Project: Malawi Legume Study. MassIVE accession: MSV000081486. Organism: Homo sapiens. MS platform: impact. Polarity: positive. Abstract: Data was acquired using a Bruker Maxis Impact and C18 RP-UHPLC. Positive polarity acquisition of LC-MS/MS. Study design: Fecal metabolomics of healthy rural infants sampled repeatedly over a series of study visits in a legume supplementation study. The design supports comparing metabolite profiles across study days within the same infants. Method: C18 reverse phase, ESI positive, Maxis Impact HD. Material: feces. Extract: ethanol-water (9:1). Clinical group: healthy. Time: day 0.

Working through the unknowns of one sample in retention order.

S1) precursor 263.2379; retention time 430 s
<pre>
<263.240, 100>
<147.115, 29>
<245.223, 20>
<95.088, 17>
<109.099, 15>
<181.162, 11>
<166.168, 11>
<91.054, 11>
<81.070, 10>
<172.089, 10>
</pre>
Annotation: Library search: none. Formula: undetermined. Small ions: 91.054 C7H7+, 81.070 C6H9+. Often a marker: 91.054 (benzyl or tropylium); isomers are possible.

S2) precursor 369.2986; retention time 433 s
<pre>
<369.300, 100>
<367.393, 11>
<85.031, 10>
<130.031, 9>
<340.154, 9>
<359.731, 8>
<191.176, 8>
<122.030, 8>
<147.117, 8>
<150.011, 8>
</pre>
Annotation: Tentative composition C22H41O4+. A better scan would help confirm this.

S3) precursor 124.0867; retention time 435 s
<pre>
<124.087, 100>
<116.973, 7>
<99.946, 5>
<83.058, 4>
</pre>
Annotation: The ion is C6H10N3+. A better scan would help confirm this.

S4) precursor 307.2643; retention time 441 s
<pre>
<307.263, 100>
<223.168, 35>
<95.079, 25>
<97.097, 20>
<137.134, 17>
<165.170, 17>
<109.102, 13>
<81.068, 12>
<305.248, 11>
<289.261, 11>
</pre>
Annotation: Tentative composition C20H35O2+.

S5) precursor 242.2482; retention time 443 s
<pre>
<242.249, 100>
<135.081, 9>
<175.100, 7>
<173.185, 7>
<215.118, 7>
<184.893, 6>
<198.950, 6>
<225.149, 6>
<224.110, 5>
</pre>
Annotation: Tentative composition C15H32NO+. A better scan would help confirm this.

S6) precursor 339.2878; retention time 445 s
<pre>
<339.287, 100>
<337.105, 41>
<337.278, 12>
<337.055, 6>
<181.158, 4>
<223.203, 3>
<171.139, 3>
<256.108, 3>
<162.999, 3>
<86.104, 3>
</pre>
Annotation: Tentative composition C21H39O3+. A better scan would help confirm this.

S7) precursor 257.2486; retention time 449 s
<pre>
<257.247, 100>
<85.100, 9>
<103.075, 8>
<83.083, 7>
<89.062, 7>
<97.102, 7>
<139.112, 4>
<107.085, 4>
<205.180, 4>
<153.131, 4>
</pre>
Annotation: The ion is C16H33O2+.

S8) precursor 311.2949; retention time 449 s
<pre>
<247.241, 100> = C18H31+
<265.251, 48>
<311.292, 47> = C20H39O2+ precursor
<125.098, 30>
<97.064, 26> = C6H9O+
<97.102, 24> = C7H13+
<270.275, 22>
<83.085, 19> = C6H11+
<149.133, 18> = C11H17+
<179.180, 14> = C13H23+
</pre>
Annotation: Likely formula C20H38O2 ([M+H]+, ion C20H39O2+). Confidence 0.80.

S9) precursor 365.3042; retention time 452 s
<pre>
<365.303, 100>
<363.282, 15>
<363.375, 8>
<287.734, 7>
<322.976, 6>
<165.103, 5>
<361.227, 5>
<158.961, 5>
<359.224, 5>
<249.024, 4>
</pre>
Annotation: Tentative composition C23H41O3+. A better scan would help confirm this.

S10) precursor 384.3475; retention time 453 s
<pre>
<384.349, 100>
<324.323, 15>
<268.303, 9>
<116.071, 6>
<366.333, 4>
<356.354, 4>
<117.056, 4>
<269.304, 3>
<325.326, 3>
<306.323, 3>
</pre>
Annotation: The ion is C23H46NO3+.

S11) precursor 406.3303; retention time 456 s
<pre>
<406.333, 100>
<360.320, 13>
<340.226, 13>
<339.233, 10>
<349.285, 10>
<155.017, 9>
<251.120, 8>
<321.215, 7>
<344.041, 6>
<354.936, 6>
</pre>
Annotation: Tentative composition C25H44NO3+. A better scan would help confirm this.

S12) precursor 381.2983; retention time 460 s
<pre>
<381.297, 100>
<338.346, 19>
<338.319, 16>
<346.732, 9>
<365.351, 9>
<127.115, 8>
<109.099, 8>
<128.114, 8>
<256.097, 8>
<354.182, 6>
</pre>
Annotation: Tentative composition C23H41O4+. A better scan would help confirm this.

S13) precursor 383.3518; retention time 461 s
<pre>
<109.100, 100> = C8H13+
<127.117, 20>
<381.294, 19>
<239.234, 15>
<81.072, 12>
<381.329, 10>
<168.056, 9>
<247.094, 9>
<365.345, 8>
<89.056, 7>
</pre>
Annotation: Likely formula C24H46O3 ([M+H]+, ion C24H47O3+). Confidence 0.74.

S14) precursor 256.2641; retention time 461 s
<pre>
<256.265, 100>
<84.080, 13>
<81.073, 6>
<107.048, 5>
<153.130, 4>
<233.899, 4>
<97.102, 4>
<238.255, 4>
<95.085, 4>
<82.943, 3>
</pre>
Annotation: Likely formula C16H33NO ([M+H]+, ion C16H34NO+).

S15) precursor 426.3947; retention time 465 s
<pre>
<408.381, 100> = C26H50NO2+
<426.395, 39> = C26H52NO3+ precursor
<409.395, 35>
<184.132, 35>
<242.283, 28> = C16H36N+
<385.231, 10>
<240.267, 9> = C16H34N+
<252.271, 9> = C17H34N+
<410.323, 7>
<424.260, 6>
</pre>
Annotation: Likely formula C26H51NO3 ([M+H]+, ion C26H52NO3+). Confidence 0.70.

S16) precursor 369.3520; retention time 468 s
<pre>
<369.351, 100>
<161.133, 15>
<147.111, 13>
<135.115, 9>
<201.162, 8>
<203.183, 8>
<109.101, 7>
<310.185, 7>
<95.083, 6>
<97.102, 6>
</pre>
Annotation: Tentative composition C27H45+.

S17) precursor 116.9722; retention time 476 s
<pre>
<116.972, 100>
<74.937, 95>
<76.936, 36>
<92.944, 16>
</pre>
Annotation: Reads as inorganic or metal-containing ion. A better scan would help confirm this. Confidence 0.67.

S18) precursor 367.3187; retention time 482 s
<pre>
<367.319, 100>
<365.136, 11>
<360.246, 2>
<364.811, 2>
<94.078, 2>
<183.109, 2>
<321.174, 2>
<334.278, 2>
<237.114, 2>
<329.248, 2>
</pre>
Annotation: Tentative composition C21H44NaO3+. A better scan would help confirm this.

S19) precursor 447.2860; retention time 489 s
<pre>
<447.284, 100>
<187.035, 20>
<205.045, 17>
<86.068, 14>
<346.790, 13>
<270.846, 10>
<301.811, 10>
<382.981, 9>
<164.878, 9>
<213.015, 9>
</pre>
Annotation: Tentative composition C28H40NaO3+. A better scan would help confirm this.

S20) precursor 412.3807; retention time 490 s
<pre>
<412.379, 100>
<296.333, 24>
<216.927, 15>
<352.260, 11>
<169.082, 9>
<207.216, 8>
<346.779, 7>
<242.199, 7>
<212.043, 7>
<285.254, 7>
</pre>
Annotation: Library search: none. Formula: undetermined.

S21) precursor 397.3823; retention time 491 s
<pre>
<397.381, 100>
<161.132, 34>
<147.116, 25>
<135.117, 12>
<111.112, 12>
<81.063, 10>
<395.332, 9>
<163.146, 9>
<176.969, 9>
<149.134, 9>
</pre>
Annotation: The ion is C29H49+.

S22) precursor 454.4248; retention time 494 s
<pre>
<436.414, 100> = C28H54NO2+
<454.428, 84> = C28H56NO3+ precursor
<184.134, 47> = C10H18NO2+
<270.314, 41> = C18H40N+
<138.128, 30> = C9H16N+
<437.422, 24>
<271.322, 10>
<408.420, 10> = C27H54NO+
<352.354, 9>
<338.342, 8> = C22H44NO+
</pre>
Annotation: [M+H]+ of C28H55NO3; a weak lead is 10-(octadecylamino)-10-oxodecanoic acid, CCCCCCCCCCCCCCCCCCNC(=O)CCCCCCCCC(=O)O or something close to it. Confidence 0.64.
Possible structures for C28H55NO3 [M+H]+ (probability): 0.64 10-(octadecylamino)-10-oxodecanoic acid, CCCCCCCCCCCCCCCCCCNC(=O)CCCCCCCCC(=O)O; 0.36 other

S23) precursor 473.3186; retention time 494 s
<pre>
<417.258, 100> = C25H38O3P+
<361.193, 88> = C21H30O3P+
<305.128, 88> = C17H22O3P+
<473.317, 85> = C29H46O3P+ precursor
<249.068, 57> = C13H14O3P+
<471.343, 20>
<418.267, 19>
<326.290, 17>
<250.068, 16>
<284.814, 14>
</pre>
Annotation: Likely formula C29H45O3P ([M+H]+, ion C29H46O3P+). Confidence 0.89.
Possible structures for C29H45O3P [M+H]+ (probability): 0.25 CC(C)(C)c1ccc(OP(C)(=O)Oc2ccc(C(C)(C)C)cc2C(C)(C)C)c(C(C)(C)C)c1; 0.14 bis(2,4-ditert-butylphenyl) methyl phosphite, COP(Oc1ccc(C(C)(C)C)cc1C(C)(C)C)Oc1ccc(C(C)(C)C)cc1C(C)(C)C; 0.11 Cc1cc(C(C)(C)C)c(OP(O)Oc2ccc(C(C)(C)C)cc2C(C)(C)C)c(C(C)(C)C)c1; 0.50 other

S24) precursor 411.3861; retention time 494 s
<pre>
<109.101, 100> = C8H13+
<83.085, 12> = C6H11+
<184.889, 12>
<81.069, 10> = C6H9+
<90.973, 9>
<371.162, 9>
<226.954, 8>
<378.076, 8>
<394.358, 7>
<374.133, 7>
</pre>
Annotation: The ion is C26H51O3+. A better scan would help confirm this. Confidence 0.94.
Possible structures for C26H50O3 [M+H]+ (probability): 0.06 4-(oxolan-2-yl)butan-2-yl octadecanoate, CCCCCCCCCCCCCCCCCC(=O)OC(C)CCC1CCCO1; 0.04 6-(oxiran-2-yl)hexyl octadecanoate, CCCCCCCCCCCCCCCCCC(=O)OCCCCCCC1CO1; 0.90 other

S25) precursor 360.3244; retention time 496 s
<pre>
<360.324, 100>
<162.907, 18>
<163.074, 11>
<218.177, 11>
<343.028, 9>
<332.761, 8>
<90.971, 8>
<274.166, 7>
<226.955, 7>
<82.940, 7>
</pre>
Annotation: The ion is C22H43NNaO+. This ion alone may not settle the call.

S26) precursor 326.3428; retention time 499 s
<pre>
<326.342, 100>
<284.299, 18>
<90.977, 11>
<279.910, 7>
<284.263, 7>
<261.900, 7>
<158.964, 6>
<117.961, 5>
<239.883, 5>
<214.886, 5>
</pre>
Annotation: Tentative composition C21H44NO+. A better scan would help confirm this.

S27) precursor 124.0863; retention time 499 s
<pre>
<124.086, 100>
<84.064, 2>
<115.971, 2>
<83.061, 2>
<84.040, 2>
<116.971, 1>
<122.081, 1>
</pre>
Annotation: The ion is C6H10N3+. A better scan would help confirm this.

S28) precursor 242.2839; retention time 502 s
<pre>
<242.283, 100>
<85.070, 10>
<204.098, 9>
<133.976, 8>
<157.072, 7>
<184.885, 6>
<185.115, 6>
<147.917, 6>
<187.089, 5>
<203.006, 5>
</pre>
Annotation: Tentative composition C16H36N+.

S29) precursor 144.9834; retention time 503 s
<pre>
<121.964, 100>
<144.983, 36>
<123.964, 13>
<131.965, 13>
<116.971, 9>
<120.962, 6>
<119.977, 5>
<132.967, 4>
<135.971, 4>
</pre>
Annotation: Tentative composition C5H2N2NaS+. A better scan would help confirm this. Much of the strong signal is not assigned to this ion.

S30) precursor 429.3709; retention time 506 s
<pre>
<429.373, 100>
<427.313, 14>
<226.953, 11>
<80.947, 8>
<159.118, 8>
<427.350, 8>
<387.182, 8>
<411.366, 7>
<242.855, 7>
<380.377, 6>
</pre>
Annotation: Tentative composition C29H49O2+. A better scan would help confirm this.
